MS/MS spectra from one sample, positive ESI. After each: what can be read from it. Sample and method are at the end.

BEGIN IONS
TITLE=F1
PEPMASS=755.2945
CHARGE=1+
74.060 10 C3H8NO+
84.045 9 C4H6NO+
101.071 5 C4H9N2O+
102.055 7 C4H8NO2+
130.050 6 C5H8NO3+
140.071 19 C7H10NO2+
141.066 2
148.061 16 C5H10NO4+
158.081 4
159.077 3
168.066 13 C8H10NO3+
170.045 3
185.092 11 C8H13N2O3+
203.103 68 C8H15N2O4+
213.087 3
231.098 100 C9H15N2O5+
241.081 6 C10H13N2O5+
259.092 12 C10H15N2O6+
277.102 4
299.089 2
360.140 5
378.151 69 C14H24N3O9+
END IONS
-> C28H47N6O18+; most likely C14H23N3O9 as [2M+H]+. No structure assigned. This ion alone may not settle the call. It comes off at 1.1 min. Energy setting: 32.

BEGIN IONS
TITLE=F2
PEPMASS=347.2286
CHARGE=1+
84.045 2
84.081 37 C5H10N+
86.097 7 C5H12N+
97.028 5 C5H5O2+
101.108 3
110.072 2
129.067 1
129.102 74 C6H13N2O+
136.062 100
152.144 1
197.165 9 C11H21N2O+
214.192 2
219.134 3
224.175 2
225.160 2
240.099 1
242.186 8 C12H24N3O2+
330.206 2
347.229 30 C15H31N4O5+ precursor
END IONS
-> Ion formula C15H31N4O5+; adduct and structure open. It comes off at 1.1 min. Energy setting: 32.

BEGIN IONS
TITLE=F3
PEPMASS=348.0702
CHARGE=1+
84.081 9 C5H10N+
86.096 2
97.028 4 C5H5O2+
129.102 17 C6H13N2O+
130.106 2
136.062 100 C5H6N5+ protonated adenine
197.165 2
242.187 2
348.070 7 C10H15N5O7P+ precursor
END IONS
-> [M+H]+ of C10H14N5O7P, probably adenosine 5'-monophosphate, Nc1ncnc2c1ncn2C1OC(COP(=O)(O)O)C(O)C1O. It comes off at 1.1 min. Energy setting: 32.
Chance of each structure for C10H14N5O7P [M+H]+: 0.79 adenosine 5'-monophosphate, Nc1ncnc2c1ncn2C1OC(COP(=O)(O)O)C(O)C1O; 0.21 other

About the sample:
Source: Homo sapiens
Instrument: Thermo Q Exactive HF-X Orbitrap
Sample: birth outcome: Not-live birth; clinical group: low semen quality; material: seminal plasma; seminal quality: LSQ
Dataset: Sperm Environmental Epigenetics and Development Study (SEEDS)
